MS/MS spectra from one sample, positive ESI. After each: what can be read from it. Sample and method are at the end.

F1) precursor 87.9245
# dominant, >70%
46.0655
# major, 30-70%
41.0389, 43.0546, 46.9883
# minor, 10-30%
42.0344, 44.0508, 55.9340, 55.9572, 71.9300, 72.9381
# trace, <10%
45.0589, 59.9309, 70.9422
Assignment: Formula: undetermined. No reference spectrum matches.

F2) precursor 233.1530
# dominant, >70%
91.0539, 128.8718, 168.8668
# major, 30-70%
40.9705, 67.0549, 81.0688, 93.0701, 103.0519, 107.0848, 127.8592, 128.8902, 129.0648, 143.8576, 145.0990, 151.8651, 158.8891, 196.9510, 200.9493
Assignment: Small ions: 93.0701 C7H9+, 91.0539 C7H7+. Possible markers: 91.0539 (benzyl or tropylium). Formula: undetermined. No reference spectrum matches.

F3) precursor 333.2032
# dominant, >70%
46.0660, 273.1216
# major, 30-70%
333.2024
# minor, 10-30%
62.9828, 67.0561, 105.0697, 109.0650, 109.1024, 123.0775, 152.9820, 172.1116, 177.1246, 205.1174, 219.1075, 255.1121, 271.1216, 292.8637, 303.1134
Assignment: Small ions: 172.1116 C12H14N+, 109.0650 C7H9O+, 105.0697 C8H9+. Formula: undetermined. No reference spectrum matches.

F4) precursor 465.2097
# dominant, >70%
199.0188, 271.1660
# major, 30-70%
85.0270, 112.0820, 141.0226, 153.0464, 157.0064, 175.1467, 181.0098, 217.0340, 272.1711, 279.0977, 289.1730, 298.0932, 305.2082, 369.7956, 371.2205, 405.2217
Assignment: Best ion formula, uncertain: C22H34NaO9+. A better scan would help confirm this.

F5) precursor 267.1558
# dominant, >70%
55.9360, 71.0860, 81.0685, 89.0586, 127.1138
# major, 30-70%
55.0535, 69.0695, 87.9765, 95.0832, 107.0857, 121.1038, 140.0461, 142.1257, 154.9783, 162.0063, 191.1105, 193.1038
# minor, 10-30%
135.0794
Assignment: Small ions: 69.0695 C5H9+. Formula: undetermined. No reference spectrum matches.

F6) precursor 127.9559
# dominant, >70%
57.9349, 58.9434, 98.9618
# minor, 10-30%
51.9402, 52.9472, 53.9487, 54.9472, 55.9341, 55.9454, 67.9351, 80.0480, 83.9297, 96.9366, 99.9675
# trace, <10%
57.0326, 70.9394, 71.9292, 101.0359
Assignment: Reads as inorganic or metal-containing ion. (p = 0.80).

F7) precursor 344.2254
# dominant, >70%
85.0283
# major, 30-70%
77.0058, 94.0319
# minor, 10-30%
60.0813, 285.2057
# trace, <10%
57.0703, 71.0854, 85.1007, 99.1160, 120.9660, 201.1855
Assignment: Tentative formulas, best first: C18H34NO3S+ (score 0.81, explains 53%). If right, neutral C18H33NO3S, [M+H]+. If C18H34NO3S+: peaks explained: 201.1855 C12H25O2+, 99.1160 C7H15+, 94.0319 C2H8NOS+, 85.1007 C6H13+, 85.0283 C4H5O2+, 77.0058 C2H5OS+, 71.0854 C5H11+, 60.0813 C3H10N+, 57.0703 C4H9+. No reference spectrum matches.

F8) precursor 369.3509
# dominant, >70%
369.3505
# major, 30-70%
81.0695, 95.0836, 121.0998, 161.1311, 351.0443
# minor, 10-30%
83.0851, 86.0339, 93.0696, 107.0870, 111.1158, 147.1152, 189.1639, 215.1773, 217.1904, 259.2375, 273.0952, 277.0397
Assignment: Small ions: 93.0696 C7H9+, 83.0851 C6H11+, 81.0695 C6H9+. Formula: undetermined. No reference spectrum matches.

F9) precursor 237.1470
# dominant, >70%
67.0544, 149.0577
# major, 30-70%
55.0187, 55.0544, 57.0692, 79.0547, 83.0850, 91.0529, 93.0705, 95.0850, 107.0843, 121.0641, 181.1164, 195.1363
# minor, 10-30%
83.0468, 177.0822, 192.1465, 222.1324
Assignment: Best ion formula, uncertain: C12H22NaO3+. This spectrum alone may not be enough to confirm it. (p = 0.58).
Annotated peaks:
- 55.0187 C3H3O+
- 55.0544 C4H7+
- 57.0692 C4H9+
- 67.0544 C5H7+
- 79.0547 C6H7+
- 83.0468 C3H8NaO+
- 83.0850 C6H11+
- 93.0705 C7H9+
- 95.0850 C7H11+
- 121.0641 C8H9O+
- 149.0577 C7H10NaO2+ loss of C5H12O

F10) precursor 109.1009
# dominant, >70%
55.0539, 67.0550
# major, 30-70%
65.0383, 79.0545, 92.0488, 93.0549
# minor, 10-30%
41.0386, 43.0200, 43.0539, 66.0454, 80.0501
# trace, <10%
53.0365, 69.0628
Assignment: Best ion formula, uncertain: C8H13+. This spectrum alone may not be enough to confirm it. (p = 0.59).
Annotated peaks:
- 41.0386 C3H5+ loss of C5H8
- 43.0539 C3H7+ loss of C5H6
- 55.0539 C4H7+ loss of C4H6
- 65.0383 C5H5+ loss of C3H8
- 67.0550 C5H7+ loss of C3H6
- 79.0545 C6H7+ loss of C2H6

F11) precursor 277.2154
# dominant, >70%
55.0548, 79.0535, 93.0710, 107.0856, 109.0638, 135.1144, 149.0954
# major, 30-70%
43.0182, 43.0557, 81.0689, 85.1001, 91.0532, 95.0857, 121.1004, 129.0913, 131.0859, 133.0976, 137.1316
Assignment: Best ion formula, uncertain: C18H29O2+. (p = 0.87).
Annotated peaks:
- 43.0182 C2H3O+
- 55.0548 C4H7+
- 79.0535 C6H7+
- 81.0689 C6H9+
- 85.1001 C6H13+
- 91.0532 C7H7+
- 95.0857 C7H11+
- 107.0856 C8H11+
- 109.0638 C7H9O+
- 121.1004 C9H13+
- 129.0913 C7H13O2+
- 131.0859 C10H11+
- 137.1316 C10H17+
- 149.0954 C10H13O+

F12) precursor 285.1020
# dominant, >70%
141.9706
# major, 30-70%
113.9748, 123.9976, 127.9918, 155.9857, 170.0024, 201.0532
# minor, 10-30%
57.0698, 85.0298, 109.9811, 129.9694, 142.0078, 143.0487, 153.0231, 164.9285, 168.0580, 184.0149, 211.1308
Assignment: Small ions: 57.0698 C4H9+. Formula: undetermined. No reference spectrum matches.

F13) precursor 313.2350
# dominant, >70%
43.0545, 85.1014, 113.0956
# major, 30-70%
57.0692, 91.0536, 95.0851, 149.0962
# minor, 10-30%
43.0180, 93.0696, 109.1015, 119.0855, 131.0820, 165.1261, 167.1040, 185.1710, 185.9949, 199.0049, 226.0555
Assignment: Small ions: 113.0956 C7H13O+, 109.1015 C8H13+, 95.0851 C7H11+, 93.0696 C7H9+, 85.1014 C6H13+, 43.0545 C3H7+, 43.0180 C2H3O+. Tentative formulas, best first: C16H34NaO4+ (score 0.09, explains 60%). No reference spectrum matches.

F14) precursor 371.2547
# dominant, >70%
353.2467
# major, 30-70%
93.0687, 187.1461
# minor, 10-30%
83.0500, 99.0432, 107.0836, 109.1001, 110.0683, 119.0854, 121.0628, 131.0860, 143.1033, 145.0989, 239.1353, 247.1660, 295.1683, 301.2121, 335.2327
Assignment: Precursor loses 2 H2O to 335.2327. Small ions: 119.0854 C9H11+. Formula: undetermined. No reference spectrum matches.

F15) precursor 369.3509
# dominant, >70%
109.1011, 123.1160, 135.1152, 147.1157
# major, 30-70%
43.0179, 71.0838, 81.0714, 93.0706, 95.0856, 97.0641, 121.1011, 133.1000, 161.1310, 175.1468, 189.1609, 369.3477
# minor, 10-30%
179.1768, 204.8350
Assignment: Best ion formula, uncertain: C27H45+. A better scan would help confirm this.

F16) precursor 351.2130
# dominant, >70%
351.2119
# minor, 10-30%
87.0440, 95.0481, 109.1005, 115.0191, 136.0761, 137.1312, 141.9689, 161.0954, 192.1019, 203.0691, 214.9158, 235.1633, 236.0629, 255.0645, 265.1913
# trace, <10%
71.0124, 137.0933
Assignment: Small ions: 87.0440 C4H7O2+, 71.0124 C3H3O2+. Formula: undetermined. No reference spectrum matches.

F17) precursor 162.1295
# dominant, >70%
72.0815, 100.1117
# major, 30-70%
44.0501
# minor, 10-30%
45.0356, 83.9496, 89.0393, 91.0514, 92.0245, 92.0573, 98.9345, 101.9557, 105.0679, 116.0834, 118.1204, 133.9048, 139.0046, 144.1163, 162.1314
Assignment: Small ions: 100.1117 C6H14N+. Formula: undetermined. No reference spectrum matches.

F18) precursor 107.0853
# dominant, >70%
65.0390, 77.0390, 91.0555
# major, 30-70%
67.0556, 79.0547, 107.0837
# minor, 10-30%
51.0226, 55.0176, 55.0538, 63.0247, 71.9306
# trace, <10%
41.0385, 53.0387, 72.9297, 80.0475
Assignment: Precursor loses C2H4 to 79.0547, C3H6 to 65.0390, C4H8 to 51.0226. Small ions: 55.0538 C4H7+, 53.0387 C4H5+, 51.0226 C4H3+, 41.0385 C3H5+. Formula: undetermined. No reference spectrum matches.

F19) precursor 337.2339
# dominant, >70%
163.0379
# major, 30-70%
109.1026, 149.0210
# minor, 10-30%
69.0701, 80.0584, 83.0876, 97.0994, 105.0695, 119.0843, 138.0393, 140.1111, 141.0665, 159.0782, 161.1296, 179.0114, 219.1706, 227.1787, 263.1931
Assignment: Small ions: 105.0695 C8H9+, 69.0701 C5H9+. Formula: undetermined. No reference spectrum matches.

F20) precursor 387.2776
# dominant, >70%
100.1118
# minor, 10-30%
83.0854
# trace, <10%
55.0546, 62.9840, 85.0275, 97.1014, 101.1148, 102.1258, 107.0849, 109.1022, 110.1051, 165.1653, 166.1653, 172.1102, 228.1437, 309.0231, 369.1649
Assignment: Small ions: 100.1118 C6H14N+, 83.0854 C6H11+. Formula: undetermined. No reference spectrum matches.

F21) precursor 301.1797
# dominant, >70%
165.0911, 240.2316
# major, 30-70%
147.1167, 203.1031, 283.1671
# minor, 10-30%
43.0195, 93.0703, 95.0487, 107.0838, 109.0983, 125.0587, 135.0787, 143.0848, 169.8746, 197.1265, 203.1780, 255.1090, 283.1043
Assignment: Best ion formula, uncertain: C19H25O3+. Some main peaks are unassigned, so the spectrum may be mixed.

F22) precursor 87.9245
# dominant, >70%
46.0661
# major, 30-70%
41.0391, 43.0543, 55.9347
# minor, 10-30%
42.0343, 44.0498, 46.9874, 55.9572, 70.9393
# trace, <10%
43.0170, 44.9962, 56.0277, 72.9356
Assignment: Formula: undetermined. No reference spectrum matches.

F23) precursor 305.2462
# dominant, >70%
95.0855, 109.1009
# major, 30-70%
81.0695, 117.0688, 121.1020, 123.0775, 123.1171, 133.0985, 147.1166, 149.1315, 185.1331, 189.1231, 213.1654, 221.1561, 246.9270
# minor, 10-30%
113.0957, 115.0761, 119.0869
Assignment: Small ions: 147.1166 C11H15+, 123.1171 C9H15+, 113.0957 C7H13O+, 109.1009 C8H13+, 95.0855 C7H11+, 81.0695 C6H9+. Formula: undetermined. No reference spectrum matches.

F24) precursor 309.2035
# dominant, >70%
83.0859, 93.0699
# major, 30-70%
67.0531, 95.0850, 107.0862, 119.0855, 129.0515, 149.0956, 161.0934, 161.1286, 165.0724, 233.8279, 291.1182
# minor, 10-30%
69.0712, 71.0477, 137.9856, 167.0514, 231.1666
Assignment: Best ion formula, uncertain: C16H30NaO4+. This spectrum alone may not be enough to confirm it.

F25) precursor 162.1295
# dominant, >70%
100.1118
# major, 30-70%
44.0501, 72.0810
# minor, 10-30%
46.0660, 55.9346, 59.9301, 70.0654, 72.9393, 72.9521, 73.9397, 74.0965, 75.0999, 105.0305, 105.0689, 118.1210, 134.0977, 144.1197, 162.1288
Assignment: Precursor loses H2O to 144.1197, C2H4 to 134.0977. Small ions: 100.1118 C6H14N+, 74.0965 C4H12N+, 72.0810 C4H10N+, 70.0654 C4H8N+. Possible markers: 70.0654 (proline immonium). Formula: undetermined. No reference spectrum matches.

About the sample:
Organism: Homo sapiens
Instrument: 6545 Q-TOF LC/MS
Study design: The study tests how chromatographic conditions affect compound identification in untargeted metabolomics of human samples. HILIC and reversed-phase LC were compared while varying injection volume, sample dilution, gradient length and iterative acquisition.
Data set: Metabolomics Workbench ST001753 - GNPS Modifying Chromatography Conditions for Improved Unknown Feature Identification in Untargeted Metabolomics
